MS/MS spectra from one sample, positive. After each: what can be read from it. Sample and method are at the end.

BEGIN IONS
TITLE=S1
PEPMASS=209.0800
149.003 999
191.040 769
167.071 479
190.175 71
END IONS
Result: Ion formula probably C11H13O4+. Some main peaks are unassigned, so the spectrum may be mixed. RT = 23.8 min

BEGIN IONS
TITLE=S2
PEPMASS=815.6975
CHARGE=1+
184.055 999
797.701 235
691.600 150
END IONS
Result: Ion formula probably C47H96N2O6P+. Some main peaks are unassigned, so the spectrum may be mixed. RT = 23.9 min

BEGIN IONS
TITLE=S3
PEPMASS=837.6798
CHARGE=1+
654.615 999
778.607 464 C44H86NNaO6P+ (loss of C3H9N)
146.982 116 C2H5NaO4P+
655.620 107
779.613 53
837.682 41 C47H95N2NaO6P+ (precursor)
END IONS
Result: Likely the lipid SM 42:1;O2 (C47H95N2O6P, [M+Na]+). Estimated probability 0.82. RT = 24.0 min

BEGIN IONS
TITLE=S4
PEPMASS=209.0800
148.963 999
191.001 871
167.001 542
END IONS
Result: Ion formula probably C11H13O4+. This scan alone may not settle the call. Some main peaks are unassigned, so the spectrum may be mixed. RT = 24.0 min

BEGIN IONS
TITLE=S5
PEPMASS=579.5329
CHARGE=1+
579.534 999 C37H71O4+ (precursor)
95.085 360 C7H11+
109.101 281 C8H13+
123.117 168 C9H15+
97.101 152 C7H13+
239.237 144 C16H31O+
137.132 90 C10H17+
267.268 88 C18H35O+
111.117 77 C8H15+
151.148 38 C11H19+
END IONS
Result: Ion formula probably C37H71O4+. RT = 24.1 min

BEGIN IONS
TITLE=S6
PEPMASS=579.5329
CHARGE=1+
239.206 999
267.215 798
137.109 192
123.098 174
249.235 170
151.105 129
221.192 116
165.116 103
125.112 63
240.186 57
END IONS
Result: Composition C37H71O4+; not identified further. This scan alone may not settle the call. RT = 24.1 min

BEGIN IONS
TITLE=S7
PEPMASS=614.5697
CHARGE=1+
264.268 999 C18H34N+
392.388 668
133.085 161
596.398 140
368.387 133 C24H50NO+
227.199 97 C14H27O2+
597.412 78
121.101 71 C9H13+
326.105 66
95.085 61 C7H11+
END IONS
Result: Ion formula probably C37H76NO5+. Estimated probability 0.57. RT = 24.1 min

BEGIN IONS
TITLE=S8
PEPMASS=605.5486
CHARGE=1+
605.549 999 C39H73O4+ (precursor)
264.268 407
95.085 320 C7H11+
109.101 233 C8H13+
265.269 204
97.101 189 C7H13+
121.101 143 C9H13+
135.117 132 C10H15+
123.117 131 C9H15+
111.117 105 C8H15+
END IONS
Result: Composition C39H73O4+; not identified further. Class: Glycerolipids. Estimated probability 0.96. RT = 24.3 min

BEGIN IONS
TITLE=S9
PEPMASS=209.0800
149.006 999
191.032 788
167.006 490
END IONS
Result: Ion formula probably C11H13O4+. Some main peaks are unassigned, so the spectrum may be mixed. RT = 24.3 min

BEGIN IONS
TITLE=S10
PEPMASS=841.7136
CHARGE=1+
184.007 999
781.649 703
823.669 323
782.643 285 C46H89NO6P+ (loss of C3H9N)
780.554 153
END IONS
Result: Likely the lipid SM 44:2;O2 (C49H97N2O6P, [M+H]+). This scan alone may not settle the call. Estimated probability 0.72. RT = 24.3 min

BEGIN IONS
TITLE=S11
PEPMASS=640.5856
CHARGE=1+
283.263 999 C18H35O2+
622.613 843
264.268 391 C18H34N+
318.300 347 C18H40NO3+
282.279 333 C18H36NO+
311.294 288 C20H39O2+
300.290 267 C18H38NO2+
604.602 232
640.577 205
292.300 114 C20H38N+
END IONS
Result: A weak lead: Cer 39:1;O4, C39H77NO5, [M+H]+. Estimated probability 0.64. RT = 24.3 min

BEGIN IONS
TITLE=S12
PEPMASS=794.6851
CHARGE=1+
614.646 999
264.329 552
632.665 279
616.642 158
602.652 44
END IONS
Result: Composition C48H92NO7+; not identified further. This scan alone may not settle the call. RT = 24.3 min

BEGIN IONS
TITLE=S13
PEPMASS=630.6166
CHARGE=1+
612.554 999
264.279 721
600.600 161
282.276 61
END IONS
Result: Ion formula probably C42H80NO2+. Some main peaks are unassigned, so the spectrum may be mixed. RT = 24.4 min

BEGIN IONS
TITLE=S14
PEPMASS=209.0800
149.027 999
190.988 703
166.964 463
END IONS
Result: Likely calcium adduct ion: CaC5H17N2O4+. This scan alone may not settle the call. Estimated probability 0.73. RT = 24.5 min

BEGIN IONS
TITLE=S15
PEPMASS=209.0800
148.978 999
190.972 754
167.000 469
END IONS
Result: Ion formula probably C11H13O4+. This scan alone may not settle the call. Some main peaks are unassigned, so the spectrum may be mixed. RT = 24.7 min

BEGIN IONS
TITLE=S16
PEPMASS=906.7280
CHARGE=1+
184.073 999 C5H15NO4P+
125.000 36
END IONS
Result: Likely the lipid PC O-46:5 (C54H100NO7P, [M+H]+). Estimated probability 0.82. RT = 24.7 min

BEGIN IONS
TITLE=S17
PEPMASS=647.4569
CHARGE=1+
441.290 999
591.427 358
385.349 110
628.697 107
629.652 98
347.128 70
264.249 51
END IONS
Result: Tentatively Irgafos 168, CC(C)(C)c1ccc(OP(Oc2ccc(C(C)(C)C)cc2C(C)(C)C)Oc2ccc(C(C)(C)C)cc2C(C)(C)C)c(C(C)(C)C)c1 (C42H63O3P, [M+H]+). Class: Benzene and substituted derivatives. Estimated probability 0.70. RT = 24.8 min.
Ranked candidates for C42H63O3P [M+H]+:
  Irgafos 168, CC(C)(C)c1ccc(OP(Oc2ccc(C(C)(C)C)cc2C(C)(C)C)Oc2ccc(C(C)(C)C)cc2C(C)(C)C)c(C(C)(C)C)c1, p=0.70
  not listed, p=0.30

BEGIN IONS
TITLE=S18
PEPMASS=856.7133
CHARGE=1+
184.037 999 C4H11NO5P+
856.708 494 C50H99NO7P+ (precursor)
594.601 49
796.715 45
839.080 43
797.613 38
715.824 31
END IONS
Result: Likely the lipid PC O-42:2 (C50H98NO7P, [M+H]+). This scan alone may not settle the call. Estimated probability 0.70. RT = 24.9 min

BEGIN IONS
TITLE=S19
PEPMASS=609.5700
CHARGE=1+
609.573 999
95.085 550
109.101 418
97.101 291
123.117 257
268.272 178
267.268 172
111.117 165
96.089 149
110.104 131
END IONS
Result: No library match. Formula candidates: C41H73N2O+ (62% of fragment height). Fragments with one fitting formula: 123.117 C9H15+, 111.117 C8H15+, 109.101 C8H13+, 97.101 C7H13+, 95.085 C7H11+. RT = 25.0 min

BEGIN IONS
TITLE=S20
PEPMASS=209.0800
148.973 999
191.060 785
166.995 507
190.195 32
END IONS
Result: Ion formula probably C11H13O4+. Some main peaks are unassigned, so the spectrum may be mixed. RT = 25.0 min

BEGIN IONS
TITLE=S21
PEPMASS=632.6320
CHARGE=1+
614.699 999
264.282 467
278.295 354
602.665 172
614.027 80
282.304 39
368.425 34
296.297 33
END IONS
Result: Ion formula probably C42H82NO2+. This scan alone may not settle the call. Some main peaks are unassigned, so the spectrum may be mixed. RT = 25.1 min

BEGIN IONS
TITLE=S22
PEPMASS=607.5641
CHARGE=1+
267.210 999 C20H27+
551.319 342
249.264 172
137.110 95
325.322 64
323.234 53
589.775 51
495.342 51
588.837 48
285.211 43
END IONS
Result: Ion formula probably C39H75O4+. This scan alone may not settle the call. Estimated probability 0.86. RT = 25.1 min

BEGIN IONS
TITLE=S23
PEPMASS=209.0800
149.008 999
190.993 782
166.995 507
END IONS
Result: Ion formula probably C11H13O4+. This scan alone may not settle the call. Some main peaks are unassigned, so the spectrum may be mixed. RT = 25.2 min

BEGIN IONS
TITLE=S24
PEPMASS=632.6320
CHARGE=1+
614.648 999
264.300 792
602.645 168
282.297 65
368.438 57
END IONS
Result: Ion formula probably C42H82NO2+. This scan alone may not settle the call. Some main peaks are unassigned, so the spectrum may be mixed. RT = 25.2 min

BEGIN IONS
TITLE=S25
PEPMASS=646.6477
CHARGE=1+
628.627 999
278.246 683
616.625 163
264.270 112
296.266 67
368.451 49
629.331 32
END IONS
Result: Composition C43H84NO2+; not identified further. This scan alone may not settle the call. Some main peaks are unassigned, so the spectrum may be mixed. RT = 25.5 min

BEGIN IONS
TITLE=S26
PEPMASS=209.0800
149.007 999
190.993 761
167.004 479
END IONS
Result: Ion formula probably C11H13O4+. Some main peaks are unassigned, so the spectrum may be mixed. RT = 25.5 min

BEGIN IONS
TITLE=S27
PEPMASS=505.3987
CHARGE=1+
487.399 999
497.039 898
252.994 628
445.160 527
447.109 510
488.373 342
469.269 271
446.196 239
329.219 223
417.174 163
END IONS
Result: Ion formula probably C30H53N2O4+. This scan alone may not settle the call. RT = 25.6 min

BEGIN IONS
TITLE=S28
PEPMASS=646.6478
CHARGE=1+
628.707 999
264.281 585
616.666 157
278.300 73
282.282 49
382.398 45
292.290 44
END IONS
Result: Composition C43H84NO2+; not identified further. This scan alone may not settle the call. Some main peaks are unassigned, so the spectrum may be mixed. RT = 25.6 min

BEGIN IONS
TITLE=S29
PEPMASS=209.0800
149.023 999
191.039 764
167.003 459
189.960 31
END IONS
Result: Ion formula probably C11H13O4+. Some main peaks are unassigned, so the spectrum may be mixed. RT = 25.7 min

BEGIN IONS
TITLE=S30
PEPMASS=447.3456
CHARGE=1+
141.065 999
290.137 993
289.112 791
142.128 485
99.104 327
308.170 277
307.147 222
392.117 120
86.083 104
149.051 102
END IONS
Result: Ion formula probably C28H47O4+. This scan alone may not settle the call. Some main peaks are unassigned, so the spectrum may be mixed. RT = 25.7 min

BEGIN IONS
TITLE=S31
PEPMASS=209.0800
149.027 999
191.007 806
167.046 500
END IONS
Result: Ion formula probably C11H13O4+. Some main peaks are unassigned, so the spectrum may be mixed. RT = 25.8 min

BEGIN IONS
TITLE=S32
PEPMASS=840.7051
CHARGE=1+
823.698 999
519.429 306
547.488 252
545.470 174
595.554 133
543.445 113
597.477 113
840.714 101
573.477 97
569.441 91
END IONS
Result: Ion formula probably C53H94NO6+. RT = 25.9 min

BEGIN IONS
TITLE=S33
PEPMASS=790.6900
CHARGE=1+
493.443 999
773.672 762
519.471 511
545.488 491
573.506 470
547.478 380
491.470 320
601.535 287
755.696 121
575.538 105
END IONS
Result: Ion formula probably C49H92NO6+. RT = 26.0 min

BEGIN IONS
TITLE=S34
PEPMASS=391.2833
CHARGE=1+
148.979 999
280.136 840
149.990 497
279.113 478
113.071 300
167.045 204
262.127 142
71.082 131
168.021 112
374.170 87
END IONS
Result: Ion formula probably C24H39O4+. This scan alone may not settle the call. Some main peaks are unassigned, so the spectrum may be mixed. RT = 26.0 min

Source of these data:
Organism: Homo sapiens
Acquired on: LTQ Velos ETD
Study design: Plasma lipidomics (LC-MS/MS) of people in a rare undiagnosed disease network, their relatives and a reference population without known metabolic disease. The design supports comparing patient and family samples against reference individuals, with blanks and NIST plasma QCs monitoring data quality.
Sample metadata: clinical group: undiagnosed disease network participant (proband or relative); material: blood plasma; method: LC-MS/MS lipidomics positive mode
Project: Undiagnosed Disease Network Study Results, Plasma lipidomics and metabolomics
